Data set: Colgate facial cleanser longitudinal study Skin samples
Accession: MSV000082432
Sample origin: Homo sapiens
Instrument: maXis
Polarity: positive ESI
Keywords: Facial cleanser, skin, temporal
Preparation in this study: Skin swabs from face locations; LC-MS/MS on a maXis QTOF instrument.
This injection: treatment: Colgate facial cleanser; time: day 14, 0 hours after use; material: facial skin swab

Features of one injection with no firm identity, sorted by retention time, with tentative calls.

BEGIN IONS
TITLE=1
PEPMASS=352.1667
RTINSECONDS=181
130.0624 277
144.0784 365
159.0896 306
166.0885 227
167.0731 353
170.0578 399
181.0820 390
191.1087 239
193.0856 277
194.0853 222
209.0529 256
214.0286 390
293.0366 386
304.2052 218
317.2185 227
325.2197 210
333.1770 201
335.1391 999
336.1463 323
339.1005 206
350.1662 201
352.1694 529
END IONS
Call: Tentative composition C20H22N3O3+. This scan alone may not settle the call.

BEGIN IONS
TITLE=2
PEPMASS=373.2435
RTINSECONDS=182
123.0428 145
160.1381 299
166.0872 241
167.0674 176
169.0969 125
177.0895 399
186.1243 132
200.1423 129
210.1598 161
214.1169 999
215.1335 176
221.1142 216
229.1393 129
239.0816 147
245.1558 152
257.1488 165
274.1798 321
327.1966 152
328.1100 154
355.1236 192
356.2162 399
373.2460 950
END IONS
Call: Tentative composition C17H33N4O5+. Estimated probability 0.63.
Assigned peaks: 166.0872 C9H12NO2+; 169.0969 C8H13N2O2+; 186.1243 C8H16N3O2+; 200.1423 C14H18N+; 210.1598 C11H20N3O+; 214.1169 C9H16N3O3+; 221.1142 C8H17N2O5+; 257.1488 C12H21N2O4+; 356.2162 C17H30N3O5+; 373.2460 precursor

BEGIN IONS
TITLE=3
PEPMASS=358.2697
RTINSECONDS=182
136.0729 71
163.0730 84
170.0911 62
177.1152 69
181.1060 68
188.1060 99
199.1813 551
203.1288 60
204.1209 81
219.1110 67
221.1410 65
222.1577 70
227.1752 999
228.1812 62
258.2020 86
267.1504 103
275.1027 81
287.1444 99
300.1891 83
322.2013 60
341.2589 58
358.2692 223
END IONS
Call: Likely formula C18H35N3O4 ([M+H]+, ion C18H36N3O4+). This scan alone may not settle the call. Estimated probability 0.71.
Assigned peaks: 170.0911 C7H12N3O2+; 188.1060 C12H14NO+; 199.1813 C11H23N2O+; 203.1288 C10H19O4+; 227.1752 C12H23N2O2+; 300.1891 C14H26N3O4+; 358.2692 precursor

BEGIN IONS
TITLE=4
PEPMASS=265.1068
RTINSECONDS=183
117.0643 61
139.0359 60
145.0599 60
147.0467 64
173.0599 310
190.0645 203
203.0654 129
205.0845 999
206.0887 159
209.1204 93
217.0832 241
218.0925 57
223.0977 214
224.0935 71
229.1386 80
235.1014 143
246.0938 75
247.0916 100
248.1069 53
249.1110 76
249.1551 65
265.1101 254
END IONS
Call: Composition C14H17O5+; not identified further. This scan alone may not settle the call. Estimated probability 0.93.
Assigned peaks: 173.0599 C11H9O2+; 205.0845 C12H13O3+; 223.0977 C12H15O4+

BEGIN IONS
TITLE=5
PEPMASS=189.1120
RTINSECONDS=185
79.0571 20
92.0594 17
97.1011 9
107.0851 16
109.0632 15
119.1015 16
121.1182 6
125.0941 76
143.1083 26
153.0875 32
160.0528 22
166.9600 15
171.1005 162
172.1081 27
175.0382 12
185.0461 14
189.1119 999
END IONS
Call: Tentatively Azelaic acid, O=C(O)CCCCCCCC(=O)O (C9H16O4, [M+H]+).

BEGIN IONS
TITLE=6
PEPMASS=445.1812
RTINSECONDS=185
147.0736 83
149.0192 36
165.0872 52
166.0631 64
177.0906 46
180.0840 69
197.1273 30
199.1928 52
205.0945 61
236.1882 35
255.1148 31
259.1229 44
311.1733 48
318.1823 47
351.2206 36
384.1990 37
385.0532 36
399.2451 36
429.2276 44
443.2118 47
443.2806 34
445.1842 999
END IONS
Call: Tentative composition C22H30NaO8+. This scan alone may not settle the call.

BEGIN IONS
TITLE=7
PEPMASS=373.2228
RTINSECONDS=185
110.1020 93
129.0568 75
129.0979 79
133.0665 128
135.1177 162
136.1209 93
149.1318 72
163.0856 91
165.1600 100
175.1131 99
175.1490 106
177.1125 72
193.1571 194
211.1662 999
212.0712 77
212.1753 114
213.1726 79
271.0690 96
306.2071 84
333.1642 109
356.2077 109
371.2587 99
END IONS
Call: Likely formula C19H32O7 ([M+H]+, ion C19H33O7+). Much of the strong signal is not assigned to this ion.

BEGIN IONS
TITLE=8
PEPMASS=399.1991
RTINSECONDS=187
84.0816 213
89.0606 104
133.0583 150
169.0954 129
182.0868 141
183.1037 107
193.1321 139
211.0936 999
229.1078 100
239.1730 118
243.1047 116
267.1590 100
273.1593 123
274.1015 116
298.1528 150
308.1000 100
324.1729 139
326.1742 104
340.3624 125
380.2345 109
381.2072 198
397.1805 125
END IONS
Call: Low-mass fragments fit 89.0606 C4H9O2+, 84.0816 C5H10N+. Often a marker: 84.0816 (lysine or pipecolate immonium); isomers are possible.

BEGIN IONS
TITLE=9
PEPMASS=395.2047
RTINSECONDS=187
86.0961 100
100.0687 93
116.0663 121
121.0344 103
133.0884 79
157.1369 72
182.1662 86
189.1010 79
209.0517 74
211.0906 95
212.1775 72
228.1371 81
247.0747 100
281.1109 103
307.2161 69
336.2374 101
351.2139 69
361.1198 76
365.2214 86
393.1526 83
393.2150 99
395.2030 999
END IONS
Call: Losses from the precursor: CO2 to 351.2139. Low-mass fragments fit 86.0961 C5H12N+. Often a marker: 86.0961 (leucine or isoleucine immonium); isomers are possible.

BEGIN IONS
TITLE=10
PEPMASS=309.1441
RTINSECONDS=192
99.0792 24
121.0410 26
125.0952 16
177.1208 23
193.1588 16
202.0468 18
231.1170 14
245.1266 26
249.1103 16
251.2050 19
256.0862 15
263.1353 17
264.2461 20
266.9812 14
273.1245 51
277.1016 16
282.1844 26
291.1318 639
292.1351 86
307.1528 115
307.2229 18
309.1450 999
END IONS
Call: Likely formula C15H20N2O5 ([M+H]+, ion C15H21N2O5+). Estimated probability 0.80.
Assigned peaks: 273.1245 C15H17N2O3+; 291.1318 C15H19N2O4+; 309.1450 precursor

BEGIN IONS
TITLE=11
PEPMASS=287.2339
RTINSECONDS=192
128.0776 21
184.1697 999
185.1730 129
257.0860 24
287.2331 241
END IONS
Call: Tentatively carboxymethyl-dimethyl-[3-(octanoylamino)propyl]azanium, CCCCCCCC(=O)NCCC[N+](C)(C)CC(=O)[O-] (C15H30N2O3, [M+H]+). This scan alone may not settle the call. Estimated probability 0.70.
Structure candidates for C15H30N2O3 [M+H]+, most likely first: carboxymethyl-dimethyl-[3-(octanoylamino)propyl]azanium, CCCCCCCC(=O)NCCC[N+](C)(C)CC(=O)[O-] (0.70); none of these (0.30)
Assigned peaks: 184.1697 C11H22NO+; 287.2331 precursor

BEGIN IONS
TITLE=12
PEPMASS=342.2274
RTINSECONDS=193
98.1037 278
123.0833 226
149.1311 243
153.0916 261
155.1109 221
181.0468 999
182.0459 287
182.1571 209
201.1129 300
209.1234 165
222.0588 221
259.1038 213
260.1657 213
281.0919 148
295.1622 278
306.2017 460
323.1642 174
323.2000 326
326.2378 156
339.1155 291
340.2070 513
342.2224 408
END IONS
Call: Tentative composition C18H32NO5+. This scan alone may not settle the call.

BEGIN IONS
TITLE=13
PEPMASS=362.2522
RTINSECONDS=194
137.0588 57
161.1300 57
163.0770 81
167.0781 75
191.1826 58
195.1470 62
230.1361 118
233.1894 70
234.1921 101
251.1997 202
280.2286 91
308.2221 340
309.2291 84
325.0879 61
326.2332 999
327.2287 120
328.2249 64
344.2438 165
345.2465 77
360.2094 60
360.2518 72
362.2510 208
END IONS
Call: Likely formula C18H35NO6 ([M+H]+, ion C18H36NO6+). Estimated probability 0.74.
Structure candidates for C18H35NO6 [M+H]+, most likely first: Broussonetine F, O=C(CCCCO)CCCCCCCC(O)C1NC(CO)C(O)C1O (0.10); Broussonetine E, O=C(CCCO)CCCCCCCCC(O)C1NC(CO)C(O)C1O (0.08); none of these (0.82)
Assigned peaks: 137.0588 C8H9O2+; 233.1894 C16H25O+; 251.1997 C16H27O2+; 280.2286 C17H30NO2+; 308.2221 C18H30NO3+; 326.2332 C18H32NO4+; 344.2438 C18H34NO5+; 362.2510 precursor

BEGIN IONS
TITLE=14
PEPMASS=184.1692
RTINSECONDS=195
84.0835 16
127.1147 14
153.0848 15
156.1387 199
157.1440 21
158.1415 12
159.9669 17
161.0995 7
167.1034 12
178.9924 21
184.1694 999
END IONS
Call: Likely formula C11H21NO ([M+H]+, ion C11H22NO+). Estimated probability 0.81.
Structure candidates for C11H21NO [M+H]+, most likely first: N-hexylcyclobutanecarboxamide, CCCCCCNC(=O)C1CCC1 (0.13); none of these (0.87)
Assigned peaks: 156.1387 C9H18NO+; 184.1694 precursor

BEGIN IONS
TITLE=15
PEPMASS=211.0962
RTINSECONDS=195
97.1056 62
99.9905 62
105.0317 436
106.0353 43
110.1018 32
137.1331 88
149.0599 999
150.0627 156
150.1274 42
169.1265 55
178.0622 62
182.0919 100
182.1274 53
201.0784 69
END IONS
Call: [M+H]+ of C11H14O4, probably 2-(2-Hydroxyethoxy)ethyl benzoate, O=C(OCCOCCO)c1ccccc1. Likely class: Benzene and substituted derivatives. This scan alone may not settle the call. Estimated probability 0.77.
Structure candidates for C11H14O4 [M+H]+, most likely first: 2-(2-Hydroxyethoxy)ethyl benzoate, O=C(OCCOCCO)c1ccccc1 (0.77); none of these (0.23)
Assigned peaks: 149.0599 C9H9O2+ (*CCOC(=O)c1ccccc1)

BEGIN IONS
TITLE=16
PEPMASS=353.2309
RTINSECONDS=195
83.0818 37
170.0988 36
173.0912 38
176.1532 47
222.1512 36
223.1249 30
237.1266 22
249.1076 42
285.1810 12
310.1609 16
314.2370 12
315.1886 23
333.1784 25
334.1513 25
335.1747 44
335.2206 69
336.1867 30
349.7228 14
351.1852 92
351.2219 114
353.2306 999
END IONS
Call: Tentative composition C20H33O5+. This scan alone may not settle the call.

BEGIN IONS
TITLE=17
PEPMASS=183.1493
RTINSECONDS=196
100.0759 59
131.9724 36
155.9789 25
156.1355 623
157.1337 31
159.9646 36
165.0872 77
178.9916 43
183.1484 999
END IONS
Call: Composition C10H19N2O+; not identified further. This scan alone may not settle the call.

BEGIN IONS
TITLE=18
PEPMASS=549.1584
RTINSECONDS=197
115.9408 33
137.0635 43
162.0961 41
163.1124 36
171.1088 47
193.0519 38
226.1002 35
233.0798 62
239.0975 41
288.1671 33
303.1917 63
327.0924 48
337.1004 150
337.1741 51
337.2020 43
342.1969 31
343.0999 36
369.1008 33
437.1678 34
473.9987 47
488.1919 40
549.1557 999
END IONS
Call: Tentative composition C24H30NaO13+. This scan alone may not settle the call.

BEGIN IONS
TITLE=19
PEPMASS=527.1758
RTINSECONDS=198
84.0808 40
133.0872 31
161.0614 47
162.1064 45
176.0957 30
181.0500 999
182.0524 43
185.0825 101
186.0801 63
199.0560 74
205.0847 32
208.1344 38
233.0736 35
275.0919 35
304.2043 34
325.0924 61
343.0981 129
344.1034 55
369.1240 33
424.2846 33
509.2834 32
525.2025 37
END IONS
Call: Likely formula C24H30O13 ([M+H]+, ion C24H31O13+). Estimated probability 0.82.
Structure candidates for C24H30O13 [M+H]+, most likely first: COc1cc(C(=O)OCC2OC(Oc3cc(OC)c(OC)c(OC)c3)C(O)C(O)C2O)cc(OC)c1O (0.19); none of these (0.81)
Assigned peaks: 181.0500 C9H9O4+; 325.0924 C15H17O8+

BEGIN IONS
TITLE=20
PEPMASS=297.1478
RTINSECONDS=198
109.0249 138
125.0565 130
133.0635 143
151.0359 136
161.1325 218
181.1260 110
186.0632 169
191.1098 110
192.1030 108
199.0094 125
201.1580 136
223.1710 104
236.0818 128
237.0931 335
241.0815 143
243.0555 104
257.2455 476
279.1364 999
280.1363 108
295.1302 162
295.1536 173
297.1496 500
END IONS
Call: Likely formula C19H20O3 ([M+H]+, ion C19H21O3+).

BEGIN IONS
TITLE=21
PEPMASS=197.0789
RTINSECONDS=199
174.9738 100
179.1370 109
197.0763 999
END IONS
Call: Composition C8H14NaO4+; not identified further. This scan alone may not settle the call.

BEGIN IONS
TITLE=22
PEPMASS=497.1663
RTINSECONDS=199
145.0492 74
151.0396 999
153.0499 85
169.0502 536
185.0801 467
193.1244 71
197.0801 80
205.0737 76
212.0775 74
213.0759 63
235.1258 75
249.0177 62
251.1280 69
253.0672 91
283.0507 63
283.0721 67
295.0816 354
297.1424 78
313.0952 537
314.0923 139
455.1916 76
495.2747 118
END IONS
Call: [M+H]+ of C23H28O12; a weak lead is COc1cc(C(=O)OCC2OC(Oc3cc(OC)c(OC)c(OC)c3)C(O)C(O)C2O)ccc1O or something close to it. Likely class: Tannins. Estimated probability 0.52.
Structure candidates for C23H28O12 [M+H]+, most likely first: COc1cc(C(=O)OCC2OC(Oc3cc(OC)c(OC)c(OC)c3)C(O)C(O)C2O)ccc1O (0.44); none of these (0.56)
Assigned peaks: 145.0492 C6H9O4+; 151.0396 C8H7O3+; 169.0502 C8H9O4+; 185.0801 C9H13O4+; 197.0801 C10H13O4+; 213.0759 C10H13O5+; 251.1280 C14H19O4+; 295.0816 C14H15O7+
